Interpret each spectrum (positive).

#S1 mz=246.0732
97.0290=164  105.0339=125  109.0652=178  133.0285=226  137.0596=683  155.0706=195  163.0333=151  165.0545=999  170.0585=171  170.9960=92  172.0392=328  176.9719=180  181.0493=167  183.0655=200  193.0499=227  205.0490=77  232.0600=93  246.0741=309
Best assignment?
Ion formula probably C11H13NNaO4+. (p = 0.66). RT 2.9 min.
Peaks: 246.0741 C11H13NNaO4+ (precursor) | 205.0490 C11H9O4+ (H4NNa lost) | 193.0499 C10H9O4+ (CH4NNa lost) | 183.0655 C9H11O4+ (C2H2NNa lost) | 181.0493 C9H9O4+ (C2H4NNa lost) | 172.0392 C10H6NO2+ (CH7NaO2 lost) | 170.0585 C9H9NNaO+ (C2H4O3 lost) | 165.0545 C9H9O3+ (C2H4NNaO lost) | 155.0706 C8H11O3+ (C3H2NNaO lost) | 137.0596 C8H9O2+ (C3H4NNaO2 lost) | 133.0285 C8H5O2+ (C3H8NNaO2 lost) | 109.0652 C7H9O+ (C4H4NNaO3 lost) | 105.0339 C7H5O+ (C4H8NNaO3 lost) | 97.0290 C5H5O2+ (C6H8NNaO2 lost)
Ranked candidates for C11H13NO4 [M+Na]+: Mephenoxalone, COc1ccccc1OCC1CNC(=O)O1 26% | none of these 74%

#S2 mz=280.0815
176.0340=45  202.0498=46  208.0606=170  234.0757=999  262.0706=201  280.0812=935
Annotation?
Likely formula C13H13NO6 ([M+H]+, ion C13H14NO6+). (p = 0.87). RT 3.2 min.
Peaks: 280.0812 C13H14NO6+ (precursor) | 262.0706 C13H12NO5+ (H2O lost) | 234.0757 C12H12NO4+ (CH2O2 lost) | 208.0606 C10H10NO4+ (C3H4O2 lost) | 202.0498 C11H8NO3+ (C2H6O3 lost) | 176.0340 C9H6NO3+ (C4H8O3 lost)

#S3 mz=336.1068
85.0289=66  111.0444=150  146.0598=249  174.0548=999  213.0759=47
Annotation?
Likely formula C16H17NO7 ([M+H]+, ion C16H18NO7+). (p = 0.78). RT 2.4 min.
Peaks: 213.0759 C10H13O5+ (C6H5NO2 lost) | 174.0548 C10H8NO2+ (C6H10O5 lost) | 146.0598 C9H8NO+ (C7H10O6 lost) | 111.0444 C6H7O2+ | 85.0289 C4H5O2+
Ranked candidates: O=C(OC1OC(CO)C(O)C(O)C1O)c1ccc2ccccc2n1 as [M+H]+ (in silico) 13% | 2-oxindole-3-acetyl-glucose, O=C(CC1C(=O)Nc2ccccc21)OC1OC(CO)C(O)C(O)C1O as [M+H-H2O]+ 5% | none of these 82%

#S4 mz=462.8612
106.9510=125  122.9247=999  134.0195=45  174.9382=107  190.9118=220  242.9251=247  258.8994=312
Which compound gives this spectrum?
Likely inorganic or metal-containing ion. (p = 0.80). RT 0.6 min.

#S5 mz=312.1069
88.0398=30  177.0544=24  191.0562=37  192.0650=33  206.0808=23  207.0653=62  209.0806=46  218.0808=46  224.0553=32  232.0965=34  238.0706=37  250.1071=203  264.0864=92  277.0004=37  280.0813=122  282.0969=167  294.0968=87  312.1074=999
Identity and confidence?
Ion formula probably C14H18NO7+. (p = 0.78). RT 2.7 min.
Peaks: 312.1074 C14H18NO7+ (precursor) | 282.0969 C13H16NO6+ (CH2O lost) | 280.0813 C13H14NO6+ (CH4O lost) | 264.0864 C13H14NO5+ (CH4O2 lost) | 250.1071 C13H16NO4+ (CH2O3 lost) | 238.0706 C11H12NO5+ (C3H6O2 lost) | 232.0965 C13H14NO3+ (CH4O4 lost) | 224.0553 C10H10NO5+ (C4H8O2 lost) | 218.0808 C12H12NO3+ (C2H6O4 lost) | 209.0806 C11H13O4+ (C3H5NO3 lost) | 207.0653 C11H11O4+ (C3H7NO3 lost) | 206.0808 C11H12NO3+ (C3H6O4 lost) | 192.0650 C10H10NO3+ (C4H8O4 lost) | 191.0562 C7H11O6+ (C7H7NO lost) | 177.0544 C10H9O3+ (C4H9NO4 lost) | 88.0398 C3H6NO2+

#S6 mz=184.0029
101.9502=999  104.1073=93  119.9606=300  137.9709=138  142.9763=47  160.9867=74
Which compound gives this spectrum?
Likely inorganic or metal-containing ion. (p = 0.80). RT 0.8 min.

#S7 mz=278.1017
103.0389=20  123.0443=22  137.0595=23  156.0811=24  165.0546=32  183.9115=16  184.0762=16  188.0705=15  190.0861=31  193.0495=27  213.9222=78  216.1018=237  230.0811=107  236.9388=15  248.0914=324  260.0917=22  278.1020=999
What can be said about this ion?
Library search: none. Formula: undetermined. Neutral losses: CH2O to 248.0914. Low-mass fragments fit 156.0811 C11H10N+, 123.0443 C7H7O2+, 103.0389 C4H7O3+. RT 2.6 min.

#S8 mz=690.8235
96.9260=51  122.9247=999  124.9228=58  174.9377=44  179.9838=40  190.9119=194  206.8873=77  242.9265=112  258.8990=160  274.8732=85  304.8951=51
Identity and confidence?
Likely inorganic or metal-containing ion. (p = 0.80). RT 0.6 min.

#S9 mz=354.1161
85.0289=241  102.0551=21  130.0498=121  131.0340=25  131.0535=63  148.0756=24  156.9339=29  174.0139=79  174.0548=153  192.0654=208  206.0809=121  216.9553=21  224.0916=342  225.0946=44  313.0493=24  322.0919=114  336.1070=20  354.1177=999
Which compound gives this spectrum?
Likely formula C14H21NO8 ([M+Na]+, ion C14H21NNaO8+). Another ion of the same compound would help confirm this. (p = 0.72). RT 0.7 min.
Peaks: 354.1177 C14H21NNaO8+ (precursor) | 336.1070 C14H19NNaO7+ (H2O lost) | 224.0916 C11H14NO4+ (C3H7NaO4 lost) | 206.0809 C11H12NO3+ (C3H9NaO5 lost) | 192.0654 C10H10NO3+ (C4H11NaO5 lost) | 174.0548 C10H8NO2+ (C4H13NaO6 lost) | 148.0756 C9H10NO+ | 131.0340 C5H7O4+ | 130.0498 C5H8NO3+ | 102.0551 C4H8NO2+ | 85.0289 C4H5O2+

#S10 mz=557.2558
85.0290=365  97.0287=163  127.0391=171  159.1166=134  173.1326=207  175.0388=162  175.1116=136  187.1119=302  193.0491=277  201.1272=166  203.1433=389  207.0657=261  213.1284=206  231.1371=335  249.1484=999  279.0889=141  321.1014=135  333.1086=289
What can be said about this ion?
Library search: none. Formula: undetermined. Low-mass fragments fit 173.1326 C13H17+, 127.0391 C6H7O3+, 97.0287 C5H5O2+, 85.0290 C4H5O2+. RT 3.2 min.

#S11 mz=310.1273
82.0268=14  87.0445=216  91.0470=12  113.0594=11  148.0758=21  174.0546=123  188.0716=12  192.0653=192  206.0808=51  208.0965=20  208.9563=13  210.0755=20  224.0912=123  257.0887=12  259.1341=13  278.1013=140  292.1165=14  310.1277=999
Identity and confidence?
Likely formula C15H19NO6 ([M+H]+, ion C15H20NO6+). (p = 0.72). RT 1.7 min.
Peaks: 310.1277 C15H20NO6+ (precursor) | 224.0912 C11H14NO4+ (C4H6O2 lost) | 210.0755 C10H12NO4+ (C5H8O2 lost) | 208.0965 C11H14NO3+ (C4H6O3 lost) | 206.0808 C11H12NO3+ (C4H8O3 lost) | 192.0653 C10H10NO3+ (C5H10O3 lost) | 188.0716 C11H10NO2+ (C4H10O4 lost) | 174.0546 C10H8NO2+ (C5H12O4 lost) | 148.0758 C9H10NO+ (C6H10O5 lost) | 113.0594 C6H9O2+ (C9H11NO4 lost) | 87.0445 C4H7O2+

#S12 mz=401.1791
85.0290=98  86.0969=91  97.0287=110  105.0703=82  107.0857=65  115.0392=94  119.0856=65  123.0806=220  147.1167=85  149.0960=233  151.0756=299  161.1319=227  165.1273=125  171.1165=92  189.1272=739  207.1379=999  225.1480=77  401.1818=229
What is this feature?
Likely formula C19H28O9 ([M+H]+, ion C19H29O9+). (p = 0.71). RT 3.1 min.
Peaks: 401.1818 C19H29O9+ (precursor) | 225.1480 C13H21O3+ (C6H8O6 lost) | 207.1379 C13H19O2+ (C6H10O7 lost) | 189.1272 C13H17O+ | 171.1165 C13H15+ | 165.1273 C11H17O+ | 161.1319 C12H17+ | 151.0756 C9H11O2+ | 149.0960 C10H13O+ | 147.1167 C11H15+ | 123.0806 C8H11O+ | 119.0856 C9H11+ | 115.0392 C5H7O3+ | 107.0857 C8H11+ | 105.0703 C8H9+ | 97.0287 C5H5O2+ | 85.0290 C4H5O2+

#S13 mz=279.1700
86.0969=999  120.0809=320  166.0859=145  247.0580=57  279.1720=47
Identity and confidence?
[M+H]+ of C15H22N2O3; a weak lead is H-Leu-Phe-OH, CC(C)CC(N)C(=O)NC(Cc1ccccc1)C(=O)O or something close to it. Likely class: Carboxylic acids and derivatives. (p = 0.52). RT 3.0 min.
Peaks: 279.1720 C15H23N2O3+ (precursor) | 166.0859 C9H12NO2+ (C6H11NO lost) | 120.0809 C8H10N+ (C7H13NO3 lost) | 86.0969 C5H12N+ (C10H11NO3 lost)
Ranked candidates for C15H22N2O3 [M+H]+: H-Leu-Phe-OH, CC(C)CC(N)C(=O)NC(Cc1ccccc1)C(=O)O 52% | H-Ile-Phe, CCC(C)C(N)C(=O)NC(Cc1ccccc1)C(=O)O 6% | none of these 42%

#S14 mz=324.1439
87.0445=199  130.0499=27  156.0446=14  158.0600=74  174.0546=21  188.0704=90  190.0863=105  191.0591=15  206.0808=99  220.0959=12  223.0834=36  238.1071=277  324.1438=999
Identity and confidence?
Ion formula probably C16H22NO6+. (p = 0.82). RT 0.7 min.
Peaks: 324.1438 C16H22NO6+ (precursor) | 238.1071 C12H16NO4+ (C4H6O2 lost) | 223.0834 C11H13NO4+• | 206.0808 C11H12NO3+ (C5H10O3 lost) | 190.0863 C11H12NO2+ (C5H10O4 lost) | 188.0704 C11H10NO2+ (C5H12O4 lost) | 174.0546 C10H8NO2+ (C6H14O4 lost) | 158.0600 C10H8NO+ (C6H14O5 lost) | 156.0446 C10H6NO+ (C6H16O5 lost) | 130.0499 C5H8NO3+ (C11H14O3 lost) | 87.0445 C4H7O2+

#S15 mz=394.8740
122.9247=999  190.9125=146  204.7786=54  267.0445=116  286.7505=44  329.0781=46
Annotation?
Likely inorganic or metal-containing ion. (p = 0.65). RT 0.6 min.

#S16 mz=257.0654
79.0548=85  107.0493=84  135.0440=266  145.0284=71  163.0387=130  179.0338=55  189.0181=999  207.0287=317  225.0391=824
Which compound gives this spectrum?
Likely formula C11H12O7 ([M+H]+, ion C11H13O7+). (p = 0.84). RT 2.5 min.
Peaks: 225.0391 C10H9O6+ (CH4O lost) | 207.0287 C10H7O5+ (CH6O2 lost) | 179.0338 C9H7O4+ (C2H6O3 lost) | 163.0387 C9H7O3+ (C2H6O4 lost) | 145.0284 C9H5O2+ (C2H8O5 lost) | 135.0440 C8H7O2+ (C3H6O5 lost) | 107.0493 C7H7O+ (C4H6O6 lost) | 79.0548 C6H7+ (C5H6O7 lost)

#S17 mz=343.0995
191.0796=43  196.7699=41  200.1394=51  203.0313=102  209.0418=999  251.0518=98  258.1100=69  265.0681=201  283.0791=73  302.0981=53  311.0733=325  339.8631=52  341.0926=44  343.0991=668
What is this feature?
Likely formula C13H20O9 ([M+Na]+, ion C13H20NaO9+). (p = 0.78). RT 2.0 min.
Peaks: 283.0791 C11H16NaO7+ (C2H4O2 lost) | 265.0681 C11H14NaO6+ (C2H6O3 lost) | 209.0418 C8H10NaO5+ (C5H10O4 lost)
Ranked candidates for C13H20O9 [M+Na]+: COC1OC(CO)C(OC(C)=O)C(OC(C)=O)C1OC(C)=O 7% | COC1OC(COC(C)=O)C(O)C(OC(C)=O)C1OC(C)=O 5% | COC1(C(C)=O)OC(CO)C(O)C(O)C1(OC(C)=O)C(C)=O 4% | none of these 84%

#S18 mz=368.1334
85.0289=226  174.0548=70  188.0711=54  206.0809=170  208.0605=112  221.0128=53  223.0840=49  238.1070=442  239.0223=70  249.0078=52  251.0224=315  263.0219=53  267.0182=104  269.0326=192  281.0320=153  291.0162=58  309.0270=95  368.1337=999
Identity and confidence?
Composition C17H22NO8+; not identified further. A better scan would help confirm this. RT 2.6 min.

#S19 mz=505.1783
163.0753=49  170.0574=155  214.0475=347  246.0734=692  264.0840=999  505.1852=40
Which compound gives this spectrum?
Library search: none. Formula: undetermined. RT 2.9 min.

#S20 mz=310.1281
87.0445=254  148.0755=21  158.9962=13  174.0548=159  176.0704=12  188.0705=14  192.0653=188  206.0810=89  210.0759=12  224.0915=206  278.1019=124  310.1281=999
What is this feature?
Likely formula C15H19NO6 ([M+H]+, ion C15H20NO6+). (p = 0.73). RT 0.7 min.
Peaks: 310.1281 C15H20NO6+ (precursor) | 278.1019 C14H16NO5+ (CH4O lost) | 224.0915 C11H14NO4+ (C4H6O2 lost) | 210.0759 C10H12NO4+ (C5H8O2 lost) | 206.0810 C11H12NO3+ (C4H8O3 lost) | 192.0653 C10H10NO3+ (C5H10O3 lost) | 188.0705 C11H10NO2+ (C4H10O4 lost) | 176.0704 C10H10NO2+ (C5H10O4 lost) | 174.0548 C10H8NO2+ (C5H12O4 lost) | 148.0755 C9H10NO+ (C6H10O5 lost) | 87.0445 C4H7O2+

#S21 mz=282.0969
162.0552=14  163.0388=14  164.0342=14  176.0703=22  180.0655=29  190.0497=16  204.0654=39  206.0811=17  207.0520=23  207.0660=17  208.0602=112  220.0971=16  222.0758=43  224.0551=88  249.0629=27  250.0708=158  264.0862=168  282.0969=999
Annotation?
Composition C13H16NO6+; not identified further. (p = 0.99). RT 2.9 min.
Peaks: 282.0969 C13H16NO6+ (precursor) | 250.0708 C12H12NO5+ (CH4O lost) | 249.0629 C12H11NO5+• | 224.0551 C10H10NO5+ (C3H6O lost) | 222.0758 C11H12NO4+ (C2H4O2 lost) | 220.0971 C12H14NO3+ (CH2O3 lost) | 208.0602 C10H10NO4+ (C3H6O2 lost) | 207.0660 C11H11O4+ (C2H5NO2 lost) | 207.0520 C10H9NO4+• | 206.0811 C11H12NO3+ (C2H4O3 lost) | 204.0654 C11H10NO3+ (C2H6O3 lost) | 190.0497 C10H8NO3+ (C3H8O3 lost) | 180.0655 C9H10NO3+ (C4H6O3 lost) | 176.0703 C10H10NO2+ (C3H6O4 lost) | 164.0342 C8H6NO3+ (C5H10O3 lost) | 163.0388 C9H7O3+ (C4H9NO3 lost) | 162.0552 C9H8NO2+ (C4H8O4 lost)

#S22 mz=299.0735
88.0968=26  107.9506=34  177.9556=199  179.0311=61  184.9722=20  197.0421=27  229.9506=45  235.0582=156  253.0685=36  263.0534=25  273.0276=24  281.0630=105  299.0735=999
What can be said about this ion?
Ion formula probably C11H16NaO8+. Another ion of the same compound would help confirm this. (p = 0.56). RT 1.2 min.
Peaks: 299.0735 C11H16NaO8+ (precursor) | 281.0630 C11H14NaO7+ (H2O lost) | 253.0685 C10H14NaO6+ (CH2O2 lost) | 235.0582 C10H12NaO5+ (CH2O2 + H2O lost) | 197.0421 C7H10NaO5+ (C4H6O3 lost) | 179.0311 C7H8NaO4+ (C4H8O4 lost)

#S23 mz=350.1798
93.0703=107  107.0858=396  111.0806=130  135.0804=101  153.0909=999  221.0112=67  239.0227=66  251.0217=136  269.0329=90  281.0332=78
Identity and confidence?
Ion formula probably C15H28NO8+. (p = 0.86). RT 3.1 min.
Peaks: 153.0909 C9H13O2+ (C6H15NO6 lost) | 135.0804 C9H11O+ | 111.0806 C7H11O+ | 107.0858 C8H11+ | 93.0703 C7H9+

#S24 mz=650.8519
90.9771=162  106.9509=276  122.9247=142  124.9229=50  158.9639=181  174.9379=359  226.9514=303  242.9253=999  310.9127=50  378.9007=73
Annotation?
Likely inorganic or metal-containing ion. (p = 0.80). RT 0.6 min.

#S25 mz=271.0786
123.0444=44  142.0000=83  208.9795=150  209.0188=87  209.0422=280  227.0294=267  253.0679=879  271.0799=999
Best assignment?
Ion formula probably C10H16NaO7+. Another ion of the same compound would help confirm this. (p = 0.61). RT 1.1 min.
Peaks: 271.0799 C10H16NaO7+ (precursor) | 253.0679 C10H14NaO6+ (H2O lost) | 209.0422 C8H10NaO5+ (C2H6O2 lost) | 123.0444 C7H7O2+ (C3H9NaO5 lost)

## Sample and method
Species: Stachytarpheta cayennensis
MS platform: Q Exactive
Sample: method: C18 reverse phase, positive mode, Q Exactive; material: plant; extract: methanol-water (4:1); latitude and longitude as deposited: 21.64 N, 158.06 W
Dataset: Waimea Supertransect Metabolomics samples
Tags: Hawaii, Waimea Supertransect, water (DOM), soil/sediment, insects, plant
